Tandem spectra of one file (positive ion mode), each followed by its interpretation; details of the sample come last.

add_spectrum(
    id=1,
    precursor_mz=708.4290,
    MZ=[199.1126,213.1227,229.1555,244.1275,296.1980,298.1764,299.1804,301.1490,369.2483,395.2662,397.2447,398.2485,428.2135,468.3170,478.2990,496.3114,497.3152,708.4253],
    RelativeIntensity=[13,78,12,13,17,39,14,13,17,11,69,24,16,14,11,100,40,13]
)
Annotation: Assigned ions: 244.1275 C10H18N3O4+, 229.1555 C11H21N2O3+, 213.1227 C10H17N2O3+. Likely CC(C)C(NC(=O)C(NC(=O)C1CCCN1C(=O)C(N)C(C)O)C(C)C)C(=O)NC(C(=O)N1CCCC1C(=O)N1CCCC1C(=O)O)C(C)C or a close isomer (C34H57N7O9, [M+H]+). Likely class: Polypeptides. Eluted at 204 s.
Possible structures for C34H57N7O9 [M+H]+ (probability): CC(C)C(NC(=O)C(NC(=O)C1CCCN1C(=O)C(N)C(C)O)C(C)C)C(=O)NC(C(=O)N1CCCC1C(=O)N1CCCC1C(=O)O)C(C)C (0.77) | not listed (0.23)

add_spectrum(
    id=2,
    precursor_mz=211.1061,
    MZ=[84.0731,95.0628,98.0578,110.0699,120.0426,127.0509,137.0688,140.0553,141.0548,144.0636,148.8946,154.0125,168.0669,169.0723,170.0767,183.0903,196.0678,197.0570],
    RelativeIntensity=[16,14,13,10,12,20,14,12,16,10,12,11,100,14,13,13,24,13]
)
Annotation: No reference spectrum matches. Formula: undetermined. Mass differences fit C3H9NO2 to 120.0426. Eluted at 69 s.

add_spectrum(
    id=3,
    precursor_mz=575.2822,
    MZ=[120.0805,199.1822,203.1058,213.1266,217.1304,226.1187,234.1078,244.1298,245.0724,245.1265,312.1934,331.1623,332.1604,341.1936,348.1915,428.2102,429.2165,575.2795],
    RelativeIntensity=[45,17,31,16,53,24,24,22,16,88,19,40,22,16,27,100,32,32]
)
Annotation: Ion formula probably C27H39N6O8+. The call may need more than this one scan. Eluted at 157 s.
Possible structures for C27H38N6O8 [M+H]+ (probability): NC(=O)CCC(NC(=O)C1CCCN1C(=O)C1CCCN1C(=O)C(N)Cc1ccccc1)C(=O)NC(CO)C(=O)O (0.46) | not listed (0.54)

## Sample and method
Organism listed for the study: Homo sapiens
Instrument: maXis
Preparation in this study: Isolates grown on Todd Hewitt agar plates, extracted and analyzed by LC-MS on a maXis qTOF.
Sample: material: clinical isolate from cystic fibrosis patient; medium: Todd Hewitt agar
Title: CF Strains Todd Hewitt Agar
